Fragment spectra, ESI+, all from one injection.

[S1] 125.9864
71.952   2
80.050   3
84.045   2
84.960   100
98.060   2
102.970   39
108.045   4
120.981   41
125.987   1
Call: Likely calcium adduct ion: CaC3H4NO2+. Eluted at 523 s.

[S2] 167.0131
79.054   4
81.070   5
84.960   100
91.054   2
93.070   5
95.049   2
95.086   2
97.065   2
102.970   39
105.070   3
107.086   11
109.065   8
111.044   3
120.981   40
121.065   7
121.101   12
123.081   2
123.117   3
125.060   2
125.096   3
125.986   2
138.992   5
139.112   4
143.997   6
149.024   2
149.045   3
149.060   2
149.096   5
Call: Reads as inorganic or metal-containing ion. This scan alone may not settle the call. Eluted at 523 s.

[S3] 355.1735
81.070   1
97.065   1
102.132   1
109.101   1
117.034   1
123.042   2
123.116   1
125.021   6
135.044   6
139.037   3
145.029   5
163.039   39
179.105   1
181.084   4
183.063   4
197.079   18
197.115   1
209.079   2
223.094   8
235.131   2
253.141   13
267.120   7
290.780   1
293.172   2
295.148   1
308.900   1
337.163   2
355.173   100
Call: No confident match or formula. Eluted at 518 s.

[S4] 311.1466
81.070   2 (C6H9+)
91.054   2 (C7H7+)
93.071   2 (C7H9+)
95.049   2 (C6H7O+)
95.086   4 (C7H11+)
97.065   2 (C6H9O+)
103.039   15 (C4H7O3+)
107.086   2 (C8H11+)
123.042   19 (C5H8NaO2+)
123.081   3 (C8H11O+)
125.021   2 (C4H6NaO3+)
163.073   3 (C8H12NaO2+)
179.068   4 (C8H12NaO3+)
181.084   8 (C8H14NaO3+)
193.084   10 (C9H14NaO3+)
195.100   2
197.080   3 (C8H14NaO4+)
207.100   2
211.094   2 (C9H16NaO4+)
221.116   2
223.095   10 (C10H16NaO4+ loss of C4H8O2)
237.110   17 (C11H18NaO4+ loss of C3H6O2)
251.126   16 (C12H20NaO4+ loss of C2H4O2)
253.105   8 (C11H18NaO5+ loss of C3H6O)
253.141   16 (C12H22NaO4+ loss of C2H2O2)
293.137   8 (C14H22NaO5+ loss of H2O)
296.287   2
311.146   100 (C14H24NaO6+ precursor)
Call: C14H24NaO6+; most likely C14H24O6 as [M+Na]+. No structure assigned. Eluted at 527 s.

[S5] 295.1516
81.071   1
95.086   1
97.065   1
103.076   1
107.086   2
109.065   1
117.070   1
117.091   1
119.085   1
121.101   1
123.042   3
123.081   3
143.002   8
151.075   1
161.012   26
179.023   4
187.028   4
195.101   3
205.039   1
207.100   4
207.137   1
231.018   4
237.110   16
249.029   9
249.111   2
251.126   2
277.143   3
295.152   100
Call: Tentative composition C14H24NaO5+. This scan alone may not settle the call. Eluted at 527 s.

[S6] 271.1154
81.070   5 (C6H9+)
83.011   8 (C2H4NaO2+)
97.065   5 (C6H9O+)
99.044   5 (C5H7O2+)
107.087   6 (C8H11+)
109.064   5 (C7H9O+)
119.085   6 (C9H11+)
121.101   4 (C9H13+)
123.042   24 (C5H8NaO2+)
123.080   4 (C8H11O+)
125.021   8 (C4H6NaO3+)
137.058   17 (C6H10NaO2+)
139.074   6 (C6H12NaO2+)
165.092   5 (C10H13O2+)
186.091   4
197.079   62 (C8H14NaO4+ loss of C3H6O2)
271.115   100 (C11H20NaO6+ precursor)
Call: Tentative composition C11H20NaO6+. Eluted at 517 s.

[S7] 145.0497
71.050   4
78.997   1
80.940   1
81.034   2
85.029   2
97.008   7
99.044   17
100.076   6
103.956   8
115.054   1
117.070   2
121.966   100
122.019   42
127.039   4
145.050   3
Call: Composition C6H9O4+; not identified further. This scan alone may not settle the call. Much of the strong signal is not assigned to this ion. Eluted at 518 s.

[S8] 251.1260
79.054   2 (C6H7+)
81.070   2 (C6H9+)
95.086   2 (C7H11+)
97.065   5 (C6H9O+)
101.060   2 (C5H9O2+)
107.086   4 (C8H11+)
109.065   5 (C7H9O+)
109.101   2 (C8H13+)
111.044   4 (C6H7O2+)
117.070   2 (C9H9+)
117.091   2 (C6H13O2+)
119.086   2 (C9H11+)
121.101   2 (C9H13+)
123.080   9 (C8H11O+)
125.060   6 (C7H9O2+)
131.086   2 (C10H11+)
133.101   2 (C10H13+)
159.117   2 (C12H15+ loss of H5NaO4)
163.112   3 (C11H15O+ loss of CH5NaO3)
165.091   7 (C10H13O2+ loss of C2H7NaO2)
167.107   5 (C10H15O2+ loss of C2H5NaO2)
175.112   4 (C12H15O+ loss of H5NaO3)
193.084   40 (C9H14NaO3+ loss of C3H6O)
205.123   7
229.001   2
233.116   6
233.154   4
251.126   100 (C12H20NaO4+ precursor)
Call: Tentative composition C12H20NaO4+. This ion alone may not settle the call. Eluted at 532 s.

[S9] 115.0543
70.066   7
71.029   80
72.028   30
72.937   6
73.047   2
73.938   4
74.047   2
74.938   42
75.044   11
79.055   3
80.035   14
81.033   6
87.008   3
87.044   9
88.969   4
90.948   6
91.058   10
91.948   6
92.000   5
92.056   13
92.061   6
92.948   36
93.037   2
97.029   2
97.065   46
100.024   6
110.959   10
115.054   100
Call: Tentative composition C9H7+. May be an in-source fragment. Much of the strong signal is not assigned to this ion. Eluted at 532 s.

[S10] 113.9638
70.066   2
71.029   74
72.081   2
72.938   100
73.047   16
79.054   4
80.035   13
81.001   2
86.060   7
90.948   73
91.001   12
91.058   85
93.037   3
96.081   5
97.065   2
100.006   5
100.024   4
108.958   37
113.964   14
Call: Likely iron adduct ion: FeC2H4NO+. Eluted at 542 s.

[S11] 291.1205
81.070   1 (C6H9+)
91.054   1 (C7H7+)
93.070   1 (C7H9+)
97.065   1 (C6H9O+)
99.008   2 (C4H3O3+)
107.049   1 (C7H7O+)
117.070   5 (C9H9+)
121.101   1 (C9H13+)
123.081   1 (C8H11O+)
125.107   2
151.075   1 (C9H11O2+)
152.166   1
161.097   1
164.033   1
164.108   1
203.104   12 (C11H16NaO2+ loss of C3H4O3)
233.079   1 (C11H14NaO4+ loss of C3H6O)
235.014   1
238.990   4
244.982   1
245.116   6 (C13H18NaO3+ loss of CH2O2)
263.116   1
273.109   1 (C14H18NaO4+ loss of H2O)
291.120   100 (C14H20NaO5+ precursor)
Call: Tentative composition C14H20NaO5+. Eluted at 536 s.

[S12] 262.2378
70.066   1
71.086   2
74.060   7 (C3H8NO+)
81.070   2
84.960   1
86.060   2
88.076   16 (C4H10NO+)
90.948   2
96.995   2
105.034   2
105.935   1
107.971   1
118.086   3 (C5H12NO2+)
120.081   6
122.081   7 (C4H12NO3+)
123.947   1
143.975   1
147.044   2
157.018   3
175.028   20
193.039   9
198.044   5
214.217   47 (C13H28NO+ loss of CH4O2)
239.060   2
245.067   3
260.209   1
262.238   100 (C14H32NO3+ precursor)
Call: Tentative composition C14H32NO3+. Eluted at 543 s.

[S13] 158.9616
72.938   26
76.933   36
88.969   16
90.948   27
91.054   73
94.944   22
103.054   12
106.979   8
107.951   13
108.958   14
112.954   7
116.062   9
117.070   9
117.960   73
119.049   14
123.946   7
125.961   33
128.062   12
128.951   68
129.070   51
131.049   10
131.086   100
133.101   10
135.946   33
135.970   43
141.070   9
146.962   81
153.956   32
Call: Reads as inorganic or metal-containing ion. Eluted at 538 s.

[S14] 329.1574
80.023   6
83.011   1
83.049   1
95.047   9 (C4H8NaO+)
95.086   1
109.101   2
112.112   4
121.063   2 (C6H10NaO+)
121.102   1
123.042   33 (C5H8NaO2+)
123.080   2
125.021   5 (C4H6NaO3+)
136.050   1
137.058   25 (C6H10NaO2+)
138.065   8
165.053   5 (C7H10NaO3+)
165.091   3 (C10H13O2+)
181.084   20 (C8H14NaO3+)
183.063   25 (C7H12NaO4+)
195.099   1
197.079   23 (C8H14NaO4+)
197.116   1
223.095   1
237.110   1
239.090   1
255.121   42 (C11H20NaO5+ loss of C3H6O2)
311.148   5 (C14H24NaO6+ loss of H2O)
329.157   100 (C14H26NaO7+ precursor)
Call: C14H26NaO7+; most likely C14H26O7 as [M+Na]+. No structure assigned. Eluted at 531 s.

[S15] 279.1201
79.055   1
81.070   1 (C6H9+)
95.086   1 (C7H11+)
97.065   1 (C6H9O+)
107.085   1 (C8H11+)
111.044   1 (C6H7O2+)
121.101   1
123.080   1 (C8H11O+)
133.035   2
139.076   1 (C8H11O2+)
145.102   1 (C11H13+)
149.023   4 (C8H5O3+)
151.884   1
173.096   1 (C12H13O+)
184.082   1
191.104   5 (C10H16NaO2+ loss of C3H4O3)
195.066   1 (C10H11O4+ loss of C3H9NaO)
202.093   1
205.084   1 (C10H14NaO3+ loss of C3H6O2)
219.057   4
221.115   19 (C11H18NaO3+ loss of C2H2O2)
228.283   1
233.115   3 (C12H18NaO3+ loss of CH2O2)
261.111   3
263.980   1
279.120   100 (C13H20NaO5+ precursor)
Call: C13H20NaO5+; most likely C13H20O5 as [M+Na]+. No structure assigned. This scan alone may not settle the call. Eluted at 534 s.

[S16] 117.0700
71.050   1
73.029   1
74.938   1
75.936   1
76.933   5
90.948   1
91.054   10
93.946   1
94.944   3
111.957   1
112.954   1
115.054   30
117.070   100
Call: Composition C9H9+; not identified further. Eluted at 519 s.

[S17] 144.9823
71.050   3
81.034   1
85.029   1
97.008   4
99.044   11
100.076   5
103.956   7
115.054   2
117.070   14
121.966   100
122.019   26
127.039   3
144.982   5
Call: Reads as inorganic or metal-containing ion. Eluted at 544 s.

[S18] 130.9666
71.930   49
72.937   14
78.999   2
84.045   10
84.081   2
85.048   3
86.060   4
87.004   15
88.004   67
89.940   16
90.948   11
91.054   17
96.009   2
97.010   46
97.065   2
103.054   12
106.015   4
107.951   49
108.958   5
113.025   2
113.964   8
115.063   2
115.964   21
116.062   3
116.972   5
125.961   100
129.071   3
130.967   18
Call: Reads as inorganic or metal-containing ion. Eluted at 519 s.

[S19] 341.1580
79.054   1 (C6H7+)
81.070   2 (C6H9+)
93.070   2 (C7H9+)
97.065   2 (C6H9O+)
105.071   4 (C8H9+)
121.063   1 (C6H10NaO+)
121.101   1 (C9H13+)
123.042   5 (C5H8NaO2+)
123.080   1 (C8H11O+)
123.117   1 (C9H15+)
139.075   2 (C8H11O2+)
153.053   1 (C6H10NaO3+)
155.068   1 (C6H12NaO3+)
161.097   2 (C11H13O+)
181.084   11 (C8H14NaO3+)
183.063   11 (C7H12NaO4+)
197.079   10 (C8H14NaO4+)
197.116   1 (C9H18NaO3+)
209.079   27 (C9H14NaO4+)
235.132   2 (C12H20NaO3+)
237.110   1 (C11H18NaO4+)
253.104   1 (C11H18NaO5+ loss of C4H8O2)
253.142   9 (C12H22NaO4+ loss of C3H4O3)
267.119   1
281.136   1 (C13H22NaO5+ loss of C2H4O2)
295.152   1 (C14H24NaO5+ loss of CH2O2)
323.148   2
341.157   100 (C15H26NaO7+ precursor)
Call: Tentative composition C15H26NaO7+. Eluted at 525 s.

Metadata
Mass spectrometer: Q Exactive
This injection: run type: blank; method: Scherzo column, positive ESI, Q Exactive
Dataset: Tomato Endophyte Positive Mode
